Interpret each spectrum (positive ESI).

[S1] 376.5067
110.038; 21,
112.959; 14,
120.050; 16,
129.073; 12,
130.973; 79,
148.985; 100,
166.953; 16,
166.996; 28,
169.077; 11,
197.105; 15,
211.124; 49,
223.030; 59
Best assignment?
Reads as inorganic or metal-containing ion. This scan alone may not settle the call. RT = 3.5 min

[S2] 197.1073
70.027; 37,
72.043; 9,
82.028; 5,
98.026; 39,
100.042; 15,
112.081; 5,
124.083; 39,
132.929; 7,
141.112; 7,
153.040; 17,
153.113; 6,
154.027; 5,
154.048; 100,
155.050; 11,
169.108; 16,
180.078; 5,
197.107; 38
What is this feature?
Formula: undetermined. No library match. RT = 5.5 min

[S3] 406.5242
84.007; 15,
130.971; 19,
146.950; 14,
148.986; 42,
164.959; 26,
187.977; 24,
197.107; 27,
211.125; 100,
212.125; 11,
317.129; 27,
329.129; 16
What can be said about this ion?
Reads as inorganic or metal-containing ion. This scan alone may not settle the call. RT = 3.2 min

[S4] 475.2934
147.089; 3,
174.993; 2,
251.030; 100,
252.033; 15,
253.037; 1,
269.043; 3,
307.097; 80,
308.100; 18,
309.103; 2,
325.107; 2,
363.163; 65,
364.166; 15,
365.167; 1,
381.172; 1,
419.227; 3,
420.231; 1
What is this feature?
Tentative composition C26H35N8O+. Another ion of the same compound would help confirm this. Much of the strong signal is not assigned to this ion. RT = 5.7 min

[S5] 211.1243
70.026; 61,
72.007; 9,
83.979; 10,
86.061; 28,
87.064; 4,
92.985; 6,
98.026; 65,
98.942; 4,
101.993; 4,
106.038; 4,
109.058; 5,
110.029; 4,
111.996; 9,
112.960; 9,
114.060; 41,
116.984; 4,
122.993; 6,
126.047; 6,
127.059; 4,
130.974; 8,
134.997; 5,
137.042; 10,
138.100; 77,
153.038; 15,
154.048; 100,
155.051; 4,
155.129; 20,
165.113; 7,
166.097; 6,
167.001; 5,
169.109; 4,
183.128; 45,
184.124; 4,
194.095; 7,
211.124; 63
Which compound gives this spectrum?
Formula: undetermined. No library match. RT = 3.9 min

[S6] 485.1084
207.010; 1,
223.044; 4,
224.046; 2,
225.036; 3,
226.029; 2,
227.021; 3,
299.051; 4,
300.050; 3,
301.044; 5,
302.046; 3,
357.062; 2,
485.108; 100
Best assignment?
Reads as siloxane background ion. This scan alone may not settle the call. RT = 5.8 min

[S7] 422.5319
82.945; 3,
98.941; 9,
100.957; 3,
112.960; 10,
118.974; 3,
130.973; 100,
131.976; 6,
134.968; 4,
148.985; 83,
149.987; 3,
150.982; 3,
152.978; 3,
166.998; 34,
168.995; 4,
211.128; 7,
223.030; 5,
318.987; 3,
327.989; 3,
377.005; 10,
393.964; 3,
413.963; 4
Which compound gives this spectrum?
Reads as inorganic or metal-containing ion. RT = 4.0 min

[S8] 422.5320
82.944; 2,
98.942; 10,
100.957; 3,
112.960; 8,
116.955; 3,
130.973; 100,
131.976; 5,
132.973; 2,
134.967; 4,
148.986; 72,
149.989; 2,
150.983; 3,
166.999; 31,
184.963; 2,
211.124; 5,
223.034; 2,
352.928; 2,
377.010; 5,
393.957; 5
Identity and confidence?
Reads as inorganic or metal-containing ion. RT = 3.3 min

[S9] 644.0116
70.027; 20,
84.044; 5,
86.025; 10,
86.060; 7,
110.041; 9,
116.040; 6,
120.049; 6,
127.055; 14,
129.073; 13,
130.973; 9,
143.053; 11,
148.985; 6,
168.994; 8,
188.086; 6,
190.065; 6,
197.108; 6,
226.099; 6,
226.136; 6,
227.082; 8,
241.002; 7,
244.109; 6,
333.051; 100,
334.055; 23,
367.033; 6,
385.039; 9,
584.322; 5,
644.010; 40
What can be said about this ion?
Formula: undetermined. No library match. RT = 3.3 min

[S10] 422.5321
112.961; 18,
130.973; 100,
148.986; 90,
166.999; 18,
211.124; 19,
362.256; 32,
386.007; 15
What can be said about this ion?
Reads as inorganic or metal-containing ion. This scan alone may not settle the call. RT = 5.4 min

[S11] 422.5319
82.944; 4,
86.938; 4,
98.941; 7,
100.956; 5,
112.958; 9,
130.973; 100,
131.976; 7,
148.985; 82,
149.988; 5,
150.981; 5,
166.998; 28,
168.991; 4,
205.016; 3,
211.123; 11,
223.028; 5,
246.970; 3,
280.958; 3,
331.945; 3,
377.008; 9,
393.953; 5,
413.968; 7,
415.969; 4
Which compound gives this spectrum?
Reads as inorganic or metal-containing ion. RT = 4.6 min

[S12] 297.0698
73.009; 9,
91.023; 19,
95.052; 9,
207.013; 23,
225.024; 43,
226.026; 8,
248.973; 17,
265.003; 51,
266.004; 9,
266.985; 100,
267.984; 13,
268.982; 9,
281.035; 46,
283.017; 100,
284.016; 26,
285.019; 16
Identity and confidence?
Reads as metal adduct ion. RT = 5.3 min

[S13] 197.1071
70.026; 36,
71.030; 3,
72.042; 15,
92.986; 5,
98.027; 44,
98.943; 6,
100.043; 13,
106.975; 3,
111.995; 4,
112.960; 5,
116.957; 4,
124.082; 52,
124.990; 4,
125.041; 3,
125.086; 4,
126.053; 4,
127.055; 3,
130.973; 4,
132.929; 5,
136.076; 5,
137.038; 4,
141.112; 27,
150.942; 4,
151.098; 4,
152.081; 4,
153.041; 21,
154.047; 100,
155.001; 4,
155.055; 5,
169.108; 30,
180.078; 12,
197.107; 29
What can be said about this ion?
Formula: undetermined. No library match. RT = 3.5 min

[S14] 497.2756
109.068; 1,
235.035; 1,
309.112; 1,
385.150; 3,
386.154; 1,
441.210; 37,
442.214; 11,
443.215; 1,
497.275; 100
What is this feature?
Tentative composition C26H34N8NaO+. This scan alone may not settle the call. RT = 5.7 min

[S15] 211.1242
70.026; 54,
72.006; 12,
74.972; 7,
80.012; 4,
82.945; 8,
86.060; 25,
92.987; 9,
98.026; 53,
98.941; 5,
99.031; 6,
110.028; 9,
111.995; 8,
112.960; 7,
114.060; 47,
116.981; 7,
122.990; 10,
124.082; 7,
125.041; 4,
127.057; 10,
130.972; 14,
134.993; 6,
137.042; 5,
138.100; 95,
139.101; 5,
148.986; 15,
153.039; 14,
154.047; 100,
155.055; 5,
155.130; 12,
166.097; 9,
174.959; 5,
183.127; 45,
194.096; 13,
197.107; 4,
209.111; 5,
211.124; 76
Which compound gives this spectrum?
Mass differences fit NH3 to 194.096. Formula: undetermined. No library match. RT = 3.3 min

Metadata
Instrument: impact HD
Run type: pooled QC
Project: Human Skin Microbiome Isolates
Repository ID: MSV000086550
